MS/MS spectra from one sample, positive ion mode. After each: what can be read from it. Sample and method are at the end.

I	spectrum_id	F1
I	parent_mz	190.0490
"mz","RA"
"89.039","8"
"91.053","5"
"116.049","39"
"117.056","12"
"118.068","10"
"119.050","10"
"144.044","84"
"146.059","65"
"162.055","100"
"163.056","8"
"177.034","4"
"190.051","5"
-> Tentatively Kynurenic acid, O=C(O)c1cc(=O)c2ccccc2[nH]1 (C10H7NO3, [M+H]+). Likely class: Quinolines and derivatives. RT = 113 s.
Possible structures for C10H7NO3 [M+H]+ (probability): Kynurenic acid, O=C(O)c1cc(=O)c2ccccc2[nH]1: 0.67; 8-hydroxy-2-quinolinecarboxylic acid, O=C(O)c1ccc2cccc(O)c2n1: 0.05; something else: 0.28
Peak formulas, by exact mass: 190.051 precursor; 162.055 C9H8NO2+ loss of CO; 146.059 C9H8NO+ loss of CO2; 144.044 C9H6NO+ loss of CH2O2; 117.056 C8H7N+•; 116.049 C8H6N+ loss of C2H2O3

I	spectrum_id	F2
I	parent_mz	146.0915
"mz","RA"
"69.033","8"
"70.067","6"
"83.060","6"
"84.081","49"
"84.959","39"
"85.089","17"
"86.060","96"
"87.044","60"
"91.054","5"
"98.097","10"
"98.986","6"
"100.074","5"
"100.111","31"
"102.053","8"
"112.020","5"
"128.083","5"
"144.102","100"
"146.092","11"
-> Ion formula C5H12N3O2+; adduct and structure open. RT = 19 s

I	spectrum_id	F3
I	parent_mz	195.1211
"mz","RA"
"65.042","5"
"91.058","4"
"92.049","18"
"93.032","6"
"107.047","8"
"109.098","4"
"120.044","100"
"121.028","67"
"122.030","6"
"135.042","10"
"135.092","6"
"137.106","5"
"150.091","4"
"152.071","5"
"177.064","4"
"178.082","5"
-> No annotation. RT = 53 s

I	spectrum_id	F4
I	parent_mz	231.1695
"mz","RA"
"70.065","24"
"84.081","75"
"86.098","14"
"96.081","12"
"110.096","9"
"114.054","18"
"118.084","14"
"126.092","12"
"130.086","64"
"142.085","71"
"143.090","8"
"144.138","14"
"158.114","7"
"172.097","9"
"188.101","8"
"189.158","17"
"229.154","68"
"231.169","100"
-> Ion C11H23N2O3+, likely [M+H]+ of C11H22N2O3; structure open. Likely class: Carboxylic acids and derivatives. RT = 19 s.
Possible structures for C11H22N2O3 [M+H]+ (probability): 2-acetamido-6-(propylamino)hexanoic acid, CCCNCCCCC(NC(C)=O)C(=O)O: 0.14; 2-acetamido-6-(propan-2-ylamino)hexanoic acid, CC(=O)NC(CCCCNC(C)C)C(=O)O: 0.07; something else: 0.79
Peak formulas, by exact mass: 231.169 precursor; 189.158 C9H21N2O2+ loss of C2H2O; 144.138 C8H18NO+ loss of C3H5NO2; 142.085 C7H12NO2+ loss of C4H11NO; 130.086 C6H12NO2+ loss of C5H11NO; 126.092 C7H12NO+ loss of C4H11NO2; 114.054 C5H8NO2+ loss of C6H15NO; 110.096 C7H12N+ loss of C4H11NO3; 96.081 C6H10N+ loss of C5H13NO3; 84.081 C5H10N+ loss of C6H13NO3; 70.065 C4H8N+ loss of C7H15NO3

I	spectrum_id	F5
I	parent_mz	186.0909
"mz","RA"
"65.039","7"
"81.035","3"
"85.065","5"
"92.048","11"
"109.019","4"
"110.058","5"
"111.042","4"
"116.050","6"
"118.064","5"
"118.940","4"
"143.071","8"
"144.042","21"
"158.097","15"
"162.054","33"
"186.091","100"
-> Ion formula C12H12NO+; adduct and structure open. RT = 115 s

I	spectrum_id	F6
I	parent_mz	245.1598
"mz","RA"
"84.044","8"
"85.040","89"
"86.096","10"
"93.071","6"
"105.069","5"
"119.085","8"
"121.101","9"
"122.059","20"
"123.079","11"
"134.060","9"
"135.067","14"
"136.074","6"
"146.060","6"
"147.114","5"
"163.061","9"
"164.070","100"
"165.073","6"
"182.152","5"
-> Best ion formula, uncertain: C10H21N4O3+. The call may need more than this one scan. RT = 156 s.
Peak formulas, by exact mass: 136.074 C8H10NO+ loss of C2H11N3O2; 135.067 C8H9NO+•; 134.060 C8H8NO+ loss of C2H13N3O2; 123.079 C8H11O+ loss of C2H10N4O2; 122.059 C7H8NO+ loss of C3H13N3O2; 105.069 C8H9+ loss of C2H12N4O3; 86.096 C5H12N+ loss of C5H9N3O3; 85.040 C3H5N2O+ loss of C7H16N2O2; 84.044 C4H6NO+ loss of C6H15N3O2

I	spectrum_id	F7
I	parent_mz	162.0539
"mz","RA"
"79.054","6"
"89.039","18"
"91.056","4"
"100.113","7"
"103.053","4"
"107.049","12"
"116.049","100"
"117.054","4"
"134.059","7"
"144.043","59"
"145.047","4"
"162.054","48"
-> Ion C9H8NO2+, likely [M+H]+ of C9H7NO2; structure open. A better scan would help confirm this. RT = 138 s.
Peak formulas, by exact mass: 162.054 precursor; 144.043 C9H6NO+ loss of H2O; 134.059 C8H8NO+ loss of CO; 116.049 C8H6N+ loss of CH2O2; 107.049 C7H7O+ loss of C2HNO; 89.039 C7H5+ loss of C2H3NO2; 79.054 C6H7+ loss of C3HNO2

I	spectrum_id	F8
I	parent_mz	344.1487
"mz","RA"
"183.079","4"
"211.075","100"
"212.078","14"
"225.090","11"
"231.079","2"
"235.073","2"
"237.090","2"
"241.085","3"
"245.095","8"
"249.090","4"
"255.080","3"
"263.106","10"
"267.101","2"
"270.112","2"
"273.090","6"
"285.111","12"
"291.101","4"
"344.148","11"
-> Best ion formula, uncertain: C19H22NO5+. RT = 149 s.
Peak formulas, by exact mass: 344.148 precursor; 291.101 C19H15O3+ loss of 2 H2O + NH3; 285.111 C17H17O4+ loss of C2H5NO; 273.090 C19H13O2+ loss of H9NO3; 263.106 C18H15O2+ loss of CH7NO3; 249.090 C17H13O2+ loss of C2H9NO3; 245.095 C18H13O+ loss of CH9NO4; 225.090 C15H13O2+ loss of C4H9NO3; 211.075 C14H11O2+ loss of C5H11NO3

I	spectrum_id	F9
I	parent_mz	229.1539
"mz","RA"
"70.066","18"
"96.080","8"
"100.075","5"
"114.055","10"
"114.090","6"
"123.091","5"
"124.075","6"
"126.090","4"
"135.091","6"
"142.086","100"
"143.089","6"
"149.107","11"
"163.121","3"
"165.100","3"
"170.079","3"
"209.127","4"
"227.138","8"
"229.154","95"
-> Tentatively Tmap, CC(C(=O)N1CCCC1C(=O)[O-])[N+](C)(C)C (C11H21N2O3, [M]+). RT = 22 s.
Possible structures for C11H20N2O3 [M]+ (probability): Tmap, CC(C(=O)N1CCCC1C(=O)[O-])[N+](C)(C)C: 0.58; something else: 0.42
Peak formulas, by exact mass: 229.154 precursor; 149.107 C9H13N2+ loss of C2H8O3; 142.086 C7H12NO2+ loss of C4H9NO; 135.091 C8H11N2+ loss of C3H10O3; 124.075 C7H10NO+ loss of C4H11NO2; 123.091 C7H11N2+ loss of C4H10O3; 114.090 C6H12NO+ loss of C5H9NO2; 114.055 C5H8NO2+ loss of C6H13NO; 100.075 C5H10NO+ loss of C6H11NO2; 96.080 C6H10N+ loss of C5H11NO3; 70.066 C4H8N+ loss of C7H13NO3

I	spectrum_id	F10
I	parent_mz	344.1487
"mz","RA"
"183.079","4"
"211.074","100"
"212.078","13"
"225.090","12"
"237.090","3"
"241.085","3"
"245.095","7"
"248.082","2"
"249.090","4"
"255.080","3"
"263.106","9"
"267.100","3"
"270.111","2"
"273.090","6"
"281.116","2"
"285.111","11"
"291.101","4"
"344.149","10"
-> Best ion formula, uncertain: C19H22NO5+. RT = 151 s.
Peak formulas, by exact mass: 344.149 precursor; 285.111 C17H17O4+ loss of C2H5NO; 273.090 C19H13O2+ loss of H9NO3; 263.106 C18H15O2+ loss of CH7NO3; 249.090 C17H13O2+ loss of C2H9NO3; 245.095 C18H13O+ loss of CH9NO4; 225.090 C15H13O2+ loss of C4H9NO3; 211.074 C14H11O2+ loss of C5H11NO3

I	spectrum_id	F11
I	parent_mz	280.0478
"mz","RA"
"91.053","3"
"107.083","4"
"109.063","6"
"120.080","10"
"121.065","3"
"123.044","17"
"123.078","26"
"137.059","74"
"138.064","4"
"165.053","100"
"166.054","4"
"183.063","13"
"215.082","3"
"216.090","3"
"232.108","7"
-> Best ion formula, uncertain: C9H14NO7S+. Some main peaks are unassigned, so the spectrum may be mixed. RT = 52 s

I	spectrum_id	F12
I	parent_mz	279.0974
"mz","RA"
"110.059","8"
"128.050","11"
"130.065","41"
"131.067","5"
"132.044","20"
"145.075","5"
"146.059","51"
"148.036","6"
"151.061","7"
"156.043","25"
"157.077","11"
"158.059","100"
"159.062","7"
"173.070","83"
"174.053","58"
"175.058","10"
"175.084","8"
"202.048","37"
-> Ion C13H15N2O5+, likely [M+H]+ of C13H14N2O5; structure open. RT = 39 s.
Possible structures for C13H14N2O5 [M+H]+ (probability): CC(=O)NC(CC1(O)C(=O)Nc2ccccc21)C(=O)O (in silico): 0.15; CC(=O)N1C(C(=O)O)CC2(O)c3ccccc3NC12O: 0.05; CC(=O)N1C(C(=O)O)CC2(O)c3cc(O)ccc3NC12: 0.04; something else: 0.76
Peak formulas, by exact mass: 202.048 C11H8NO3+ loss of C2H7NO2; 174.053 C10H8NO2+ loss of C3H7NO3; 173.070 C10H9N2O+ loss of C3H6O4; 158.059 C10H8NO+ loss of C3H7NO4; 156.043 C10H6NO+ loss of C3H9NO4; 146.059 C9H8NO+ loss of C4H7NO4; 145.075 C9H9N2+ loss of C4H6O5; 132.044 C8H6NO+ loss of C5H9NO4; 130.065 C9H8N+ loss of C4H7NO5; 110.059 C6H8NO+ loss of C7H7NO4

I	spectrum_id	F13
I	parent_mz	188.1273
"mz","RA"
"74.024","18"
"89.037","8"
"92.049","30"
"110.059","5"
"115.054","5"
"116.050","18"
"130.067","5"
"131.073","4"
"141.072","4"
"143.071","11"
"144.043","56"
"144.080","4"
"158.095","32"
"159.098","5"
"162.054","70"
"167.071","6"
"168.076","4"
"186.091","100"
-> Best ion formula, uncertain: C9H18NO3+. The call may need more than this one scan. Some main peaks are unassigned, so the spectrum may be mixed. RT = 130 s

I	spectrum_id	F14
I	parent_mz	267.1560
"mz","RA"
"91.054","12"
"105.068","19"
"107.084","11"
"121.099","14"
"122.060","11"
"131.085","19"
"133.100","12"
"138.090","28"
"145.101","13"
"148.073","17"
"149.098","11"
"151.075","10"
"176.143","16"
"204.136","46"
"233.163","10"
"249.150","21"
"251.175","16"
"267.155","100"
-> Best ion formula, uncertain: C13H24NaO4+. This ion alone may not settle the call. RT = 195 s

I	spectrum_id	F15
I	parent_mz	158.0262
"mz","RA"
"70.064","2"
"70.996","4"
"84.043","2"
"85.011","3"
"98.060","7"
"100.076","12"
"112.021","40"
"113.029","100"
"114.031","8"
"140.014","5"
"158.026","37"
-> [M+H]+ of C6H7NO2S, probably Cc1ncsc1CC(=O)O. RT = 45 s.
Possible structures for C6H7NO2S [M+H]+ (probability): Cc1ncsc1CC(=O)O: 0.74; something else: 0.26
Peak formulas, by exact mass: 158.026 precursor; 112.021 C5H6NS+ loss of CH2O2; 98.060 C5H8NO+ loss of COS

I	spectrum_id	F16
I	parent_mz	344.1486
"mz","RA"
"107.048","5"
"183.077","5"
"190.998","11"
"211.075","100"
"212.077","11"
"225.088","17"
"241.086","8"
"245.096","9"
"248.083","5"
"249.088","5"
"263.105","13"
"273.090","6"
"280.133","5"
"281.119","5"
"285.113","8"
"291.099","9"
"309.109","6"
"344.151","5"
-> Best ion formula, uncertain: C19H22NO5+. RT = 138 s.
Peak formulas, by exact mass: 344.151 precursor; 309.109 C19H17O4+ loss of H2O + NH3; 291.099 C19H15O3+ loss of 2 H2O + NH3; 280.133 C18H18NO2+ loss of CH2O2 + H2O; 273.090 C19H13O2+ loss of H9NO3; 263.105 C18H15O2+ loss of CH7NO3; 211.075 C14H11O2+ loss of C5H11NO3; 107.048 C7H7O+

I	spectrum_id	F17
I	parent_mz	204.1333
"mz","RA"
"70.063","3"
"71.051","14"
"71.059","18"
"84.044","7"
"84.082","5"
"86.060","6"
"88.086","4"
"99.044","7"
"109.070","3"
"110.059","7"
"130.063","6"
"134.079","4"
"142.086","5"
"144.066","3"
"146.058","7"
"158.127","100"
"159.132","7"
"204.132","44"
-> Best ion formula, uncertain: C8H18N3O3+. A better scan would help confirm this. RT = 24 s.
Peak formulas, by exact mass: 204.132 precursor; 158.127 C7H16N3O+ loss of CH2O2; 110.059 C6H8NO+ loss of C2H10N2O2; 99.044 C5H7O2+ loss of C3H11N3O; 86.060 C4H8NO+ loss of C4H10N2O2; 84.044 C4H6NO+ loss of C4H12N2O2; 71.059 C3H7N2+ loss of C5H11NO3

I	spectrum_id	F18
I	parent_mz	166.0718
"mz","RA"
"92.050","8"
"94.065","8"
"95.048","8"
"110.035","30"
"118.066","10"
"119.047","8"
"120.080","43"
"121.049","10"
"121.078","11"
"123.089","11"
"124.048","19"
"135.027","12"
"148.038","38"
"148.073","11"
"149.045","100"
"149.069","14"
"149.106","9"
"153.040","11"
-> Ion C6H8N5O+, likely [M+H]+ of C6H7N5O; structure open. RT = 25 s

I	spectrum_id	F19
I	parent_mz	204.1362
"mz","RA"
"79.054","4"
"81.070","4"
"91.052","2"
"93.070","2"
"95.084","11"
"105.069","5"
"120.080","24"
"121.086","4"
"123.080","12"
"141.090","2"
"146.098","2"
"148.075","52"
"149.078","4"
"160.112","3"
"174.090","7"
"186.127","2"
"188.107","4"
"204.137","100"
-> Ion C13H18NO+, likely [M+H]+ of C13H17NO; structure open. RT = 174 s.
Peak formulas, by exact mass: 204.137 precursor; 188.107 C12H14NO+ loss of CH4; 186.127 C13H16N+ loss of H2O; 174.090 C11H12NO+ loss of C2H6; 160.112 C11H14N+ loss of C2H4O; 148.075 C9H10NO+ loss of C4H8; 123.080 C8H11O+ loss of C5H7N; 120.080 C8H10N+ loss of C5H8O; 105.069 C8H9+ loss of C5H9NO; 95.084 C7H11+ loss of C6H7NO; 81.070 C6H9+ loss of C7H9NO; 79.054 C6H7+ loss of C7H11NO

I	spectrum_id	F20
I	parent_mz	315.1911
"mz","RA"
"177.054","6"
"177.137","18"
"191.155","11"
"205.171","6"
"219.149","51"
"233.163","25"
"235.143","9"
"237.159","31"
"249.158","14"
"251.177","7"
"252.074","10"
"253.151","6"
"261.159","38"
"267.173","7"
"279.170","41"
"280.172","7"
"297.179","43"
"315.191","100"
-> Ion C15H27N2O5+, likely [M+H]+ of C15H26N2O5; structure open. RT = 158 s.
Peak formulas, by exact mass: 315.191 precursor; 297.179 C15H25N2O4+ loss of H2O; 279.170 C15H23N2O3+ loss of 2 H2O; 261.159 C15H21N2O2+ loss of 3 H2O; 249.158 C14H21N2O2+ loss of CH6O3; 237.159 C13H21N2O2+ loss of C2H6O3; 235.143 C13H19N2O2+ loss of C2H8O3; 233.163 C14H21N2O+ loss of CH6O4; 219.149 C13H19N2O+ loss of C2H8O4; 177.137 C11H17N2+ loss of C4H10O5

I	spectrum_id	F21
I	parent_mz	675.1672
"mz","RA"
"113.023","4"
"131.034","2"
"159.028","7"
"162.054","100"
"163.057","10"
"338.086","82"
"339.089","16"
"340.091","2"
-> Best ion formula, uncertain: C30H31N2O16+. RT = 163 s.
Peak formulas, by exact mass: 338.086 C15H16NO8+; 162.054 C9H8NO2+; 159.028 C6H7O5+

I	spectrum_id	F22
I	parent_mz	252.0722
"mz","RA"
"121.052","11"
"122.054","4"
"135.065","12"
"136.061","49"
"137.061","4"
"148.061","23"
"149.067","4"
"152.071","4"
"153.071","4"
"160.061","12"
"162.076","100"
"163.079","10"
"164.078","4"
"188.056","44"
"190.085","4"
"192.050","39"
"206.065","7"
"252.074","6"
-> Tentatively 2-(9H-purin-6-ylamino)butanedioic acid, O=C(O)CC(Nc1ncnc2[nH]cnc12)C(=O)O (C9H9N5O4, [M+H]+). Likely class: Carboxylic acids and derivatives. RT = 26 s.
Possible structures for C9H9N5O4 [M+H]+ (probability): 2-(9H-purin-6-ylamino)butanedioic acid, O=C(O)CC(Nc1ncnc2[nH]cnc12)C(=O)O: 0.69; something else: 0.31
Peak formulas, by exact mass: 252.074 precursor; 206.065 C8H8N5O2+ loss of CH2O2; 192.050 C7H6N5O2+ loss of C2H4O2; 188.056 C8H6N5O+ loss of CH2O2 + H2O; 162.076 C7H8N5+ loss of C2H2O4; 160.061 C7H6N5+ loss of C2H4O4; 148.061 C6H6N5+ loss of C3H4O4; 135.065 C6H7N4+ loss of C3H3NO4; 121.052 C7H7NO+•

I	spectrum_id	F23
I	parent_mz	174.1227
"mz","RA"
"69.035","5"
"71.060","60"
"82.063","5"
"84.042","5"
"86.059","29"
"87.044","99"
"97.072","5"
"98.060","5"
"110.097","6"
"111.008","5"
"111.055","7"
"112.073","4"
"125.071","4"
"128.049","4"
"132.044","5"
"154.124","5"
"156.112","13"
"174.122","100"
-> Ion C7H16N3O2+, likely [M+H]+ of C7H15N3O2; structure open. RT = 22 s.
Possible structures for C7H15N3O2 [M+H]+ (probability): 4-[[amino(dimethylamino)methylidene]amino]butanoic acid, CN(C)C(N)=NCCCC(=O)O: 0.13; something else: 0.87
Peak formulas, by exact mass: 174.122 precursor; 156.112 C7H14N3O+ loss of H2O; 125.071 C6H9N2O+ loss of CH7NO; 111.055 C5H7N2O+ loss of C2H9NO; 98.060 C5H8NO+ loss of C2H8N2O; 87.044 C4H7O2+ loss of C3H9N3; 86.059 C4H8NO+ loss of C3H8N2O; 71.060 C3H7N2+ loss of C4H9NO2

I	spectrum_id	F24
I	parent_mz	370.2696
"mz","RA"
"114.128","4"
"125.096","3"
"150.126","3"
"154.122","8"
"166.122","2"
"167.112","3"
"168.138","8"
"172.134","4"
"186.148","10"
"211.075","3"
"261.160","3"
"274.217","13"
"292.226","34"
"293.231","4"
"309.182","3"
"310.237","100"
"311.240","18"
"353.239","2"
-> Tentative formulas, best first: C19H36N3O4+ 0.64. Top candidate: [M+H]+ of C19H35N3O4. Assuming C19H36N3O4+: main product ions: 310.237 C18H32NO3+, 292.226 C18H30NO2+, 186.148 C10H20NO2+, 168.138 C10H18NO+, 154.122 C9H16NO+, 114.128 C7H16N+. RT = 187 s

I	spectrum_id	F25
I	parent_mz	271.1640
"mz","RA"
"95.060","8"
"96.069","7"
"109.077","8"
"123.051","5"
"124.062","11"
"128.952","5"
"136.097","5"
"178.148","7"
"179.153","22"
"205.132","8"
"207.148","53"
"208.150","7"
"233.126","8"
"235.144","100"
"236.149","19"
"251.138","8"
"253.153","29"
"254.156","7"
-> Mass differences fit H2O to 253.153, CH2O2 + H2O to 207.148. Low-mass fragments fit 136.097 C5H14NO3+, 95.060 C5H7N2+. RT = 145 s

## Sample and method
Organism: Mus musculus
Acquired on: maXis
Preparation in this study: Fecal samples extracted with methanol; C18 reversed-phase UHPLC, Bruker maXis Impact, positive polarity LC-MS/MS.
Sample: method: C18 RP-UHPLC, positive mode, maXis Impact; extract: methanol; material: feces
Title: SEED Mouse Fecal
Tags: mouse, fecal, SEED
Accession: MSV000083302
